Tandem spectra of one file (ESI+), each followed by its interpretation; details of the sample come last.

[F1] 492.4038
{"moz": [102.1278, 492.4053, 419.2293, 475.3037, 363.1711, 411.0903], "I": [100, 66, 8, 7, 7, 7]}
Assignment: Ion formula probably C30H54NO4+. This scan alone may not settle the call. Estimated probability 0.80. Retention 3.8 min.

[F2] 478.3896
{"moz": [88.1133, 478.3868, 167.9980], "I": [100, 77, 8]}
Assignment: Composition C29H52NO4+; not identified further. This scan alone may not settle the call. Retention 2.8 min.

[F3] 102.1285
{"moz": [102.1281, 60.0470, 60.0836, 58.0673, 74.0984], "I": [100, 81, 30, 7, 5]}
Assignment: Ion formula probably C6H16N+. Retention 9.4 min.

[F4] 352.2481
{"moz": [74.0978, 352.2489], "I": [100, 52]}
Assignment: Composition C20H34NO4+; not identified further. This scan alone may not settle the call. Retention 11.5 min.

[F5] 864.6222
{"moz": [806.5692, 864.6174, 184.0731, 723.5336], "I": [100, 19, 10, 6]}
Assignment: Ion formula probably C46H88NO13+. The selected precursor is its M+2 isotope peak. Retention 6.1 min.

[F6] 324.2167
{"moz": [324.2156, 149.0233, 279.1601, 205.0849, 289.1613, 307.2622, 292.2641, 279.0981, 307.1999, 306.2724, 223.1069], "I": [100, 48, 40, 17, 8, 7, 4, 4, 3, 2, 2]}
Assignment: Ion formula probably C18H30NO4+. This scan alone may not settle the call. Estimated probability 0.89. Retention 2.7 min.
Peaks:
- 324.2156 = C18H30NO4+ precursor
- 279.1601 = C16H23O4+
- 149.0233 = C8H5O3+

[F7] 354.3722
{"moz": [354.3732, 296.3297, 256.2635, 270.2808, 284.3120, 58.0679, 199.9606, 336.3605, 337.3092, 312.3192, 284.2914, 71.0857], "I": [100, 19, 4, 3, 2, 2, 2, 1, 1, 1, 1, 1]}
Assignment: C23H48NO+; most likely C23H47NO as [M+H]+. No structure assigned. This scan alone may not settle the call. Estimated probability 0.77. Retention 4.7 min.
Peaks:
- 354.3732 = C23H48NO+ precursor
- 336.3605 = C23H46N+
- 296.3297 = C20H42N+
- 270.2808 = C17H36NO+
- 256.2635 = C16H34NO+
- 71.0857 = C5H11+

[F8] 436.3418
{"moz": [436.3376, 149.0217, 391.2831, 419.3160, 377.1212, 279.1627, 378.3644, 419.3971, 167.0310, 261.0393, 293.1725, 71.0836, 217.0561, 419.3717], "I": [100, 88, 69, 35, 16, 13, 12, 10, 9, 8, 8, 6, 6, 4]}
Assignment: Losses from the precursor: NH3 to 419.3160, C2H7N to 391.2831. Retention 5.1 min.

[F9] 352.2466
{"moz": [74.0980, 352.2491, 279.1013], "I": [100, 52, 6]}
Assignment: Composition C20H34NO4+; not identified further. This scan alone may not settle the call. Retention 9.2 min.

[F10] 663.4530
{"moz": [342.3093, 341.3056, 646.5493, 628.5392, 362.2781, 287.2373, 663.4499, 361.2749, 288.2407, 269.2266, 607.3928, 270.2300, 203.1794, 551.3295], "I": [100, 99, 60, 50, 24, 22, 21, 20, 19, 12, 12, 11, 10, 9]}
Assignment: Ion formula probably C42H64O4P+. Retention 8.1 min.

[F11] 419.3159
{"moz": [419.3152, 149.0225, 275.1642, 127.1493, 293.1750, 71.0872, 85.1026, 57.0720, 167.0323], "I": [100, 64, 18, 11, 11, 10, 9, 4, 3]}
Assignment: C26H43O4+; most likely C26H42O4 as [M+H]+. No structure assigned. This scan alone may not settle the call. Estimated probability 0.83. Retention 4.7 min.
Peaks:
- 419.3152 = C26H43O4+ precursor
- 293.1750 = C17H25O4+
- 275.1642 = C17H23O3+
- 149.0225 = C8H5O3+
Ranked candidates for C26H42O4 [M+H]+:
- bis(4,5-dimethylheptyl) benzene-1,2-dicarboxylate, CCC(C)C(C)CCCOC(=O)c1ccccc1C(=O)OCCCC(C)C(C)CC: 4%
- bis(3,4,4-trimethylhexyl) benzene-1,2-dicarboxylate, CCC(C)(C)C(C)CCOC(=O)c1ccccc1C(=O)OCCC(C)C(C)(C)CC: 4%
- Bis(3,5,5-trimethylhexyl) phthalate, CC(CCOC(=O)c1ccccc1C(=O)OCCC(C)CC(C)(C)C)CC(C)(C)C: 3%
- not listed: 89%

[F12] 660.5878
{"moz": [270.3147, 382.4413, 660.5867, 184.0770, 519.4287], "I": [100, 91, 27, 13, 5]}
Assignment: Candidate ion formulas, none certain: C42H78NO4+ 0.15. Retention 5.1 min.

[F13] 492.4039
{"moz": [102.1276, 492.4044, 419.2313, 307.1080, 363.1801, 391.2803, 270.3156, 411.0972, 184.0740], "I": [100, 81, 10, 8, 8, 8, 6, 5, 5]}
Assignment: Ion formula probably C30H54NO4+. This scan alone may not settle the call. Estimated probability 0.79. Retention 3.4 min.
Peaks:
- 492.4044 = C30H54NO4+ precursor
- 270.3156 = C18H40N+

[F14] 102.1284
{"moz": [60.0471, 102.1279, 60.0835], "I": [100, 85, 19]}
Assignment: Ion formula probably C6H16N+. Retention 2.7 min.

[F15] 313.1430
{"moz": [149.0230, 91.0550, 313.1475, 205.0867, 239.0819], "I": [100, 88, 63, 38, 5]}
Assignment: [M+H]+ of C19H20O4; probably Benzyl butyl phthalate, CCCCOC(=O)c1ccccc1C(=O)OCc1ccccc1 or a near isomer. Estimated probability 0.72. Retention 4.9 min.
Peaks:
- 205.0867 = C12H13O3+
- 149.0230 = C8H5O3+
- 91.0550 = C7H7+
Ranked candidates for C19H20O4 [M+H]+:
- Benzyl butyl phthalate, CCCCOC(=O)c1ccccc1C(=O)OCc1ccccc1: 72%
- not listed: 28%

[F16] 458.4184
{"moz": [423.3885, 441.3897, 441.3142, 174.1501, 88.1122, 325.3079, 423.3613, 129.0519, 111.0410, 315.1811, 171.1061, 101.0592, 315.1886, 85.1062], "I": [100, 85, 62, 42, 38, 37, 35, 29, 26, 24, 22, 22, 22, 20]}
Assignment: Small ions: 88.1122 C5H14N+. Retention 5.1 min.

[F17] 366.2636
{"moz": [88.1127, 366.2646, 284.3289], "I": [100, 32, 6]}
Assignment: Ion formula probably C21H36NO4+. Estimated probability 0.85. Retention 5.1 min.
Peaks:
- 366.2646 = C21H36NO4+ precursor
- 88.1127 = C5H14N+

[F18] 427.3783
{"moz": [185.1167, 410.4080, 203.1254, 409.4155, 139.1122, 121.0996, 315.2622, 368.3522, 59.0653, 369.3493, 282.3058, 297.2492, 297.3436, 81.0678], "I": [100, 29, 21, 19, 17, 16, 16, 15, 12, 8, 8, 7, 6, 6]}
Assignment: C26H51O4+; most likely C26H50O4 as [M+H]+. No structure assigned. Retention 5.5 min.

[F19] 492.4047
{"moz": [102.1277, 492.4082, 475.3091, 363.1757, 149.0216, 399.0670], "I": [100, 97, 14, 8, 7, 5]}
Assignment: Ion formula probably C30H54NO4+. This scan alone may not settle the call. Estimated probability 0.80. Retention 5.1 min.

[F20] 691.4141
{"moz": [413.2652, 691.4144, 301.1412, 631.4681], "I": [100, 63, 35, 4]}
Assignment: C40H60NaO8+; most likely C40H60O8 as [M+Na]+. No structure assigned. Estimated probability 0.74. Retention 3.2 min.
Peaks:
- 691.4144 = C40H60NaO8+ precursor
- 413.2652 = C24H38NaO4+
- 301.1412 = C16H22NaO4+

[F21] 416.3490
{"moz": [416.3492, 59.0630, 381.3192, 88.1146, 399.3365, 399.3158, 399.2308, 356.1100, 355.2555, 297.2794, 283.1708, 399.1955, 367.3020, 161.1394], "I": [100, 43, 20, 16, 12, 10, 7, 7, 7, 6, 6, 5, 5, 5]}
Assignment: Small ions: 161.1394 C6H17N4O+. Retention 2.5 min.

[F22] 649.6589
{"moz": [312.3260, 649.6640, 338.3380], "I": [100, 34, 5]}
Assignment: Ion formula probably C42H85N2O2+. Estimated probability 0.62. Retention 4.7 min.
Peaks:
- 649.6640 = C42H85N2O2+ precursor
- 312.3260 = C20H42NO+

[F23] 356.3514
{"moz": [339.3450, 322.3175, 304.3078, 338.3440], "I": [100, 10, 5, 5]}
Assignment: Ion formula probably C22H46NO2+. Some main peaks are unassigned, so the spectrum may be mixed. Retention 4.7 min.

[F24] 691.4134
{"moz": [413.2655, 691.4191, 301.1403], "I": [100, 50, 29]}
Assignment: Composition C40H60NaO8+; not identified further. This scan alone may not settle the call. Estimated probability 0.91. Retention 5.1 min.
Peaks:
- 691.4191 = C40H60NaO8+ precursor
- 413.2655 = C24H38NaO4+
- 301.1403 = C16H22NaO4+

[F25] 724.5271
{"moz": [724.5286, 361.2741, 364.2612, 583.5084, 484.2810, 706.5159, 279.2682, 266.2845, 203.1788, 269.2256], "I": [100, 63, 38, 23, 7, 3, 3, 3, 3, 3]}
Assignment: Tentatively the lipid PE O-36:5 (C41H74NO7P, [M+H]+). Estimated probability 0.59. Retention 6.7 min.
Peaks:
- 724.5286 = C41H75NO7P+ precursor
- 706.5159 = C41H73NO6P+
- 583.5084 = C39H67O3+
- 484.2810 = C25H43NO6P+
- 364.2612 = C18H39NO4P+
- 361.2741 = C23H37O3+
- 279.2682 = C19H35O+
- 269.2256 = C20H29+
- 266.2845 = C18H36N+
- 203.1788 = C15H23+

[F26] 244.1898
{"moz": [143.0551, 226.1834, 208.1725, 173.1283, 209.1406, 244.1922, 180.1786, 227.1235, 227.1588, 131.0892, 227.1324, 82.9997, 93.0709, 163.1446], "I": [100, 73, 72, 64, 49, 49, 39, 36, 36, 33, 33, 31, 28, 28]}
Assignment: Ion formula probably C13H26NO3+. Some main peaks are unassigned, so the spectrum may be mixed. Retention 3.0 min.

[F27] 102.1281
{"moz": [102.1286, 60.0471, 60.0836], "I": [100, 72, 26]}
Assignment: Ion formula probably C6H16N+. Retention 4.9 min.

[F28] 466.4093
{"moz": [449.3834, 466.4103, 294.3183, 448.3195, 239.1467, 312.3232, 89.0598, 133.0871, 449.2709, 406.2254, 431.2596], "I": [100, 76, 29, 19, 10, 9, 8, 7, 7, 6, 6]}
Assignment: [M+NH4]+ of C25H52O6; a weak lead is CCCCCCCCCCCCCCCOCCOCCOCCOCCOCCO or something close to it. This scan alone may not settle the call. Estimated probability 0.54. Retention 3.1 min.
Peaks:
- 466.4103 = C25H56NO6+ precursor
- 449.3834 = C25H53O6+
Ranked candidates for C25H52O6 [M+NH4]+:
- CCCCCCCCCCCCCCCOCCOCCOCCOCCOCCO: 54%
- not listed: 46%

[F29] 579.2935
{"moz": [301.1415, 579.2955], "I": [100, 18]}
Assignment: Ion formula probably C32H44NaO8+. Estimated probability 0.82. Retention 9.1 min.
Peaks:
- 579.2955 = C32H44NaO8+ precursor
- 301.1415 = C16H22NaO4+

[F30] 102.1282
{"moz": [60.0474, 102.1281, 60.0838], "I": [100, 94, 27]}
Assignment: Ion formula probably C6H16N+. Retention 5.1 min.

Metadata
Source: Mus musculus
Sample: material: dorsal root ganglia; strain: C57BL/6; treatment: control diet; time: 24 weeks of age
Title: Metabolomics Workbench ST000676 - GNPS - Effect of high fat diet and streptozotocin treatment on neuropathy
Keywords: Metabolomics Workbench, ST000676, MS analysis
